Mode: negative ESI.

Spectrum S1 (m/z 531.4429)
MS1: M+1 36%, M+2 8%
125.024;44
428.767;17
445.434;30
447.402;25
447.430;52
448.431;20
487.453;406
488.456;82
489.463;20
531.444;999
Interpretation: Likely formula C34H60O4 ([M-H]-, ion C34H59O4-). Class: Organooxygen compounds. tR 5.6 min. Collision energy 20.
Annotated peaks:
m/z 125.024 C6H5O3-
m/z 447.402 C33H51-
m/z 487.453 C33H59O2-
m/z 531.444 C34H59O4- (precursor)
Possible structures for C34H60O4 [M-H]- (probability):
CCCCCCCCCCCCCCCCCCCCCCCCCCCC(=O)c1c(O)cc(O)cc1O (in silico): 0.11
other: 0.89

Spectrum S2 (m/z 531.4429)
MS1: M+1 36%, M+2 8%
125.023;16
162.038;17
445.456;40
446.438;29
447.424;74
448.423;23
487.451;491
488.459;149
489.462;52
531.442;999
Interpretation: Likely formula C34H60O4 ([M-H]-, ion C34H59O4-). Class: Organooxygen compounds. tR 5.6 min. Collision energy 20.
Annotated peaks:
m/z 447.424 C30H55O2-
m/z 487.451 C33H59O2-
m/z 531.442 C34H59O4- (precursor)
Possible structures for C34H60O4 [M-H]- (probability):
CCCCCCCCCCCCCCCCCCCCCCCCCCCC(=O)c1c(O)cc(O)cc1O (in silico): 0.11
other: 0.89

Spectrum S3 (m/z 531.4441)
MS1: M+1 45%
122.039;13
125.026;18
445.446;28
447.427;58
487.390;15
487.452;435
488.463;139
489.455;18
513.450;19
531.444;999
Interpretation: Likely formula C34H60O4 ([M-H]-, ion C34H59O4-). Class: Organooxygen compounds. tR 5.6 min. Collision energy 20.
Annotated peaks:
m/z 125.026 C6H5O3-
m/z 445.446 C31H57O-
m/z 447.427 C30H55O2-
m/z 487.452 C33H59O2-
m/z 531.444 C34H59O4- (precursor)
Possible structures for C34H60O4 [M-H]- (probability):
CCCCCCCCCCCCCCCCCCCCCCCCCCCC(=O)c1c(O)cc(O)cc1O (in silico): 0.11
other: 0.89

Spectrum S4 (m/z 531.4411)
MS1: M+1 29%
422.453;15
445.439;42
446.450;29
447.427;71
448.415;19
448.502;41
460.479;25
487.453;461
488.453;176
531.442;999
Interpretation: Likely formula C34H60O4 ([M-H]-, ion C34H59O4-). Class: Organooxygen compounds. tR 5.6 min. Collision energy 20.
Annotated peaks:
m/z 445.439 C31H57O-
m/z 447.427 C30H55O2-
m/z 487.453 C33H59O2-
m/z 531.442 C34H59O4- (precursor)
Possible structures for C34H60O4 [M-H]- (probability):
CCCCCCCCCCCCCCCCCCCCCCCCCCCC(=O)c1c(O)cc(O)cc1O (in silico): 0.11
other: 0.89

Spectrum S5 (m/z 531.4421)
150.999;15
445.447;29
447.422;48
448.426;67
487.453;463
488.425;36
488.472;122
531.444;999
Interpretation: Likely formula C34H60O4 ([M-H]-, ion C34H59O4-). Class: Organooxygen compounds. A better scan would help confirm this. tR 5.6 min. Collision energy 20.
Annotated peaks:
m/z 445.447 C31H57O-
m/z 447.422 C30H55O2-
m/z 487.453 C33H59O2-
m/z 531.444 C34H59O4- (precursor)

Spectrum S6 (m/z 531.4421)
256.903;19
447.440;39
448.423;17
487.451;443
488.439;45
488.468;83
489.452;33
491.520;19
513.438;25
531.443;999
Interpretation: Best ion formula, uncertain: C34H59O4-. tR 5.6 min. Collision energy 20.
Annotated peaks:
m/z 487.451 C33H59O2-
m/z 513.438 C34H57O3-
m/z 531.443 C34H59O4- (precursor)
Possible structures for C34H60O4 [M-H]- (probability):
2,3-dihydroxy-4,5,6-tri(nonyl)benzoic acid, CCCCCCCCCc1c(O)c(O)c(C(=O)O)c(CCCCCCCCC)c1CCCCCCCCC: 0.13
other: 0.87

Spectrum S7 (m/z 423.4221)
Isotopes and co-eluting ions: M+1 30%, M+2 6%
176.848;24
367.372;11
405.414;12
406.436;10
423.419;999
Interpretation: Best ion formula, uncertain: C28H55O2-. tR 5.7 min. Collision energy 20.

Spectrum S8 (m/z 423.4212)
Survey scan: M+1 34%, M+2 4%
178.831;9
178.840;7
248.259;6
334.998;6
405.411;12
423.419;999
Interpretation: Ion formula C28H55O2-; adduct and structure open. tR 5.7 min. Collision energy 20.

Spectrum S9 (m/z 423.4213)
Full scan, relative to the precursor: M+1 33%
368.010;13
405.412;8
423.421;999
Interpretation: Ion formula C28H55O2-; adduct and structure open. A better scan would help confirm this. tR 5.8 min. Collision energy 20.

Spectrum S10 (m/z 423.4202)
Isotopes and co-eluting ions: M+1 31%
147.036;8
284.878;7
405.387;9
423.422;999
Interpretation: Ion formula C28H55O2-; adduct and structure open. A better scan would help confirm this. tR 5.8 min. Collision energy 20.

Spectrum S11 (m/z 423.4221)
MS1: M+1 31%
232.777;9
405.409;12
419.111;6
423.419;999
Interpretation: Best ion formula, uncertain: C28H55O2-. tR 5.8 min. Collision energy 20.

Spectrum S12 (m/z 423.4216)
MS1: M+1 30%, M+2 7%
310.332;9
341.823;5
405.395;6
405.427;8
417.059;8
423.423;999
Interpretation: Ion formula C28H55O2-; adduct and structure open. A better scan would help confirm this. tR 5.8 min. Collision energy 20.

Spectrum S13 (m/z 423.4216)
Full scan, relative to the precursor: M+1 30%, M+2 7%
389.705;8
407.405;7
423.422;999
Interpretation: Ion formula C28H55O2-; adduct and structure open. A better scan would help confirm this. tR 5.8 min. Collision energy 20.

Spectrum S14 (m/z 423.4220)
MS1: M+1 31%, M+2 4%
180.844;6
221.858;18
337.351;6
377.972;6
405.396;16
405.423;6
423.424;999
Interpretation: Best ion formula, uncertain: C28H55O2-. A better scan would help confirm this. tR 5.8 min. Collision energy 20.

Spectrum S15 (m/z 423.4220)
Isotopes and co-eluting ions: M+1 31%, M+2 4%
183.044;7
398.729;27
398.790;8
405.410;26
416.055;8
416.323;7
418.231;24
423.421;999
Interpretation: Best ion formula, uncertain: C28H55O2-. tR 5.8 min. Collision energy 20.

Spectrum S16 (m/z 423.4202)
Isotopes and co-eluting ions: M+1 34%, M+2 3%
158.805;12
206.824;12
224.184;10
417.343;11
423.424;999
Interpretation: Best ion formula, uncertain: C28H55O2-. tR 5.8 min. Collision energy 20.

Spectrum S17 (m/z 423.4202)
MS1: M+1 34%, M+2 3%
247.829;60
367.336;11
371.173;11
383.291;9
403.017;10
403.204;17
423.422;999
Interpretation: Ion formula C28H55O2-; adduct and structure open. A better scan would help confirm this. tR 5.8 min. Collision energy 20.

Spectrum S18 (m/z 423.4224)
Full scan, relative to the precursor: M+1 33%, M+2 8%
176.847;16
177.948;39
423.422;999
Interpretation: Ion formula C28H55O2-; adduct and structure open. A better scan would help confirm this. tR 5.8 min. Collision energy 20.

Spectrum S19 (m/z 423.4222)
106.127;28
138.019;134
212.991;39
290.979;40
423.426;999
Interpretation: Ion formula C28H55O2-; adduct and structure open. A better scan would help confirm this. tR 5.9 min. Collision energy 20.

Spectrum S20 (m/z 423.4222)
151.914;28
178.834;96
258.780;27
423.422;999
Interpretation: Ion formula C28H55O2-; adduct and structure open. A better scan would help confirm this. tR 5.9 min. Collision energy 20.

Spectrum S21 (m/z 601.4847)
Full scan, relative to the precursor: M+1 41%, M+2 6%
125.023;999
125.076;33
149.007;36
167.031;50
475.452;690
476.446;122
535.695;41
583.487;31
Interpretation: Best ion formula, uncertain: C38H65O5-. A better scan would help confirm this. tR 5.9 min. Collision energy 20.
Annotated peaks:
m/z 125.023 C6H5O3-
m/z 475.452 C32H59O2-

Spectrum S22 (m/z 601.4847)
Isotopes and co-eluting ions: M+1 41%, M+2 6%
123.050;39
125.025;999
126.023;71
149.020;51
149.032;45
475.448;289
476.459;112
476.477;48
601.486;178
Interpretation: Likely formula C38H66O5 ([M-H]-, ion C38H65O5-). tR 5.9 min. Collision energy 20.
Annotated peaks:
m/z 125.025 C6H5O3-
m/z 475.448 C32H59O2-
m/z 601.486 C38H65O5- (precursor)
Possible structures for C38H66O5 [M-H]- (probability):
CCCCCCCCCCCCCCCCCCCCCCCCCCCCCC1(O)CC(=O)c2c(O)cc(O)cc2O1 (in silico): 0.20
other: 0.80

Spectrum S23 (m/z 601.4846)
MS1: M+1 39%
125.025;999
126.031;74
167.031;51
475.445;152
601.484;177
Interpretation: Likely formula C38H66O5 ([M-H]-, ion C38H65O5-). tR 6.0 min. Collision energy 20.
Annotated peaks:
m/z 125.025 C6H5O3-
m/z 601.484 C38H65O5- (precursor)
Possible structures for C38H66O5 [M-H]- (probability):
CCCCCCCCCCCCCCCCCCCCCCCCCCCCCC1(O)CC(=O)c2c(O)cc(O)cc2O1 (in silico): 0.20
other: 0.80

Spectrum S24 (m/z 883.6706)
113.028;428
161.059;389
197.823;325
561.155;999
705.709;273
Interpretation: Best ion formula, uncertain: C54H91O9-. A better scan would help confirm this. Some main peaks are unassigned, so the spectrum may be mixed. tR 6.0 min. Collision energy 20.

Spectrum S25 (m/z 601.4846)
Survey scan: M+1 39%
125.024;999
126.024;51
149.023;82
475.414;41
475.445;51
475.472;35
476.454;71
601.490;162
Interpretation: Likely formula C38H66O5 ([M-H]-, ion C38H65O5-). tR 6.0 min. Collision energy 20.
Annotated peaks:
m/z 125.024 C6H5O3-
m/z 149.023 C8H5O3-
m/z 475.414 C31H55O3-
m/z 601.490 C38H65O5- (precursor)
Possible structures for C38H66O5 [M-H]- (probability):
CCCCCCCCCCCCCCCCCCCCCCCCCCCCCC1(O)CC(=O)c2c(O)cc(O)cc2O1 (in silico): 0.20
other: 0.80

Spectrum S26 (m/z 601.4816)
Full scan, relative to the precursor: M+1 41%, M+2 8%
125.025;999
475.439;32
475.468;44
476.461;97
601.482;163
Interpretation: Likely formula C38H66O5 ([M-H]-, ion C38H65O5-). tR 6.0 min. Collision energy 20.
Annotated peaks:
m/z 125.025 C6H5O3-
m/z 601.482 C38H65O5- (precursor)
Possible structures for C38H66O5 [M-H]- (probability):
CCCCCCCCCCCCCCCCCCCCCCCCCCCCCC1(O)CC(=O)c2c(O)cc(O)cc2O1 (in silico): 0.20
other: 0.80

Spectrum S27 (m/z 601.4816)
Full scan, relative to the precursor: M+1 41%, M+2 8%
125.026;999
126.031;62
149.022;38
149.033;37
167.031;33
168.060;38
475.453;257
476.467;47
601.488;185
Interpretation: Likely formula C38H66O5 ([M-H]-, ion C38H65O5-). tR 6.0 min. Collision energy 20.
Annotated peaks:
m/z 125.026 C6H5O3-
m/z 475.453 C32H59O2-
m/z 601.488 C38H65O5- (precursor)
Possible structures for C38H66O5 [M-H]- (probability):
CCCCCCCCCCCCCCCCCCCCCCCCCCCCCC1(O)CC(=O)c2c(O)cc(O)cc2O1 (in silico): 0.14
CCCCCCCCCCCCCCCCCCCCCCCCCCCCCC(O)=CC(=O)c1c(O)cc(O)cc1O (in silico): 0.03
other: 0.83

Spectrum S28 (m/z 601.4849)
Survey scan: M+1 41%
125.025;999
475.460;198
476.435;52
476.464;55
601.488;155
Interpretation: Likely formula C38H66O5 ([M-H]-, ion C38H65O5-). tR 6.0 min. Collision energy 20.
Annotated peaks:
m/z 125.025 C6H5O3-
m/z 601.488 C38H65O5- (precursor)
Possible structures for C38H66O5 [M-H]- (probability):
CCCCCCCCCCCCCCCCCCCCCCCCCCCCCC1(O)CC(=O)c2c(O)cc(O)cc2O1 (in silico): 0.14
CCCCCCCCCCCCCCCCCCCCCCCCCCCCCC(O)=CC(=O)c1c(O)cc(O)cc1O (in silico): 0.03
other: 0.83

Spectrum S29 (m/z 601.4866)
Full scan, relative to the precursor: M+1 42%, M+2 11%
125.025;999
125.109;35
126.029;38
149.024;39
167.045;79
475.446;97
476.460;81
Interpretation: Likely formula C38H66O5 ([M-H]-, ion C38H65O5-). tR 6.0 min. Collision energy 20.
Annotated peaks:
m/z 125.025 C6H5O3-
Possible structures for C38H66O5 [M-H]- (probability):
CCCCCCCCCCCCCCCCCCCCCCCCCCCCCC1(O)CC(=O)c2c(O)cc(O)cc2O1 (in silico): 0.20
other: 0.80

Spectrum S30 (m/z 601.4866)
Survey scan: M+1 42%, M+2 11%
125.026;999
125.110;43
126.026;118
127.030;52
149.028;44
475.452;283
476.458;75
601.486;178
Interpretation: Best ion formula, uncertain: C38H65O5-. tR 6.0 min. Collision energy 20.
Annotated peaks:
m/z 125.026 C6H5O3-
m/z 475.452 C32H59O2-
m/z 601.486 C38H65O5- (precursor)

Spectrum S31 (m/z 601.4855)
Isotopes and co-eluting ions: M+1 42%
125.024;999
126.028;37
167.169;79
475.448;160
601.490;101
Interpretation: Likely formula C38H66O5 ([M-H]-, ion C38H65O5-). tR 6.0 min. Collision energy 20.
Annotated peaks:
m/z 125.024 C6H5O3-
m/z 601.490 C38H65O5- (precursor)
Possible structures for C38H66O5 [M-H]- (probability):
CCCCCCCCCCCCCCCCCCCCCCCCCCCCCC1(O)CC(=O)c2c(O)cc(O)cc2O1 (in silico): 0.20
other: 0.80

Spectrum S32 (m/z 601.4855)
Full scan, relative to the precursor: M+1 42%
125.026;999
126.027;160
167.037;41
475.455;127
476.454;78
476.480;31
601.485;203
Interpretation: Likely formula C38H66O5 ([M-H]-, ion C38H65O5-). tR 6.0 min. Collision energy 20.
Annotated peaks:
m/z 125.026 C6H5O3-
m/z 167.037 C8H7O4-
m/z 475.455 C32H59O2-
m/z 601.485 C38H65O5- (precursor)
Possible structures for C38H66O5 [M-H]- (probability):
CCCCCCCCCCCCCCCCCCCCCCCCCCCCCC1(O)CC(=O)c2c(O)cc(O)cc2O1 (in silico): 0.14
CCCCCCCCCCCCCCCCCCCCCCCCCCCCCC(O)=CC(=O)c1c(O)cc(O)cc1O (in silico): 0.03
other: 0.83

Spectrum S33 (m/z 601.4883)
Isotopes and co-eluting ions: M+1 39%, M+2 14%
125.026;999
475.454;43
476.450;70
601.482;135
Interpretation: Likely formula C38H66O5 ([M-H]-, ion C38H65O5-). tR 6.0 min. Collision energy 20.
Annotated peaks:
m/z 125.026 C6H5O3-
m/z 475.454 C32H59O2-
m/z 601.482 C38H65O5- (precursor)
Possible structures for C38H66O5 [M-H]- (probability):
CCCCCCCCCCCCCCCCCCCCCCCCCCCCCC1(O)CC(=O)c2c(O)cc(O)cc2O1 (in silico): 0.20
other: 0.80

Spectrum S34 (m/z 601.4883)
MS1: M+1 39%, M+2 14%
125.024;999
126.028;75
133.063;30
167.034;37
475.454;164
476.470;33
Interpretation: Likely formula C38H66O5 ([M-H]-, ion C38H65O5-). tR 6.0 min. Collision energy 20.
Annotated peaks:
m/z 125.024 C6H5O3-
m/z 475.454 C32H59O2-
Possible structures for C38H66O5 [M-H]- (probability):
CCCCCCCCCCCCCCCCCCCCCCCCCCCCCC1(O)CC(=O)c2c(O)cc(O)cc2O1 (in silico): 0.14
CCCCCCCCCCCCCCCCCCCCCCCCCCCCCC(O)=CC(=O)c1c(O)cc(O)cc1O (in silico): 0.03
other: 0.83

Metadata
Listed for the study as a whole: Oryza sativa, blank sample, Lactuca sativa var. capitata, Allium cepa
MS platform: Waters Xevo G2 Q-Tof
Sample metadata: tissue: pericarp; organism: Malus domestica
Project: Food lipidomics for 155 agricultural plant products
